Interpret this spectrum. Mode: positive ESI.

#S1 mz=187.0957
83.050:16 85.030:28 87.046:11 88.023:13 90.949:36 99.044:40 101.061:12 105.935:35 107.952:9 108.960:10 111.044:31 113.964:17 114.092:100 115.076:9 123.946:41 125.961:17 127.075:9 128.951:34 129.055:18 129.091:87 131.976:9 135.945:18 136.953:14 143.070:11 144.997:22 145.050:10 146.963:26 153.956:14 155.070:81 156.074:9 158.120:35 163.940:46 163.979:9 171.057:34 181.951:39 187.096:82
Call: Likely inorganic or metal-containing ion. This scan alone may not settle the call. Observed at 44 s.

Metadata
Organism: Homo sapiens
MS platform: Q Exactive
Preparation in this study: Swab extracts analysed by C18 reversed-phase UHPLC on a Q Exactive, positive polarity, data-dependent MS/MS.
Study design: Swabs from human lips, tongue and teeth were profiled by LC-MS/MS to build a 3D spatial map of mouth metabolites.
Material: mouth swab
Method: C18 RP-UHPLC, Q Exactive, positive mode
Data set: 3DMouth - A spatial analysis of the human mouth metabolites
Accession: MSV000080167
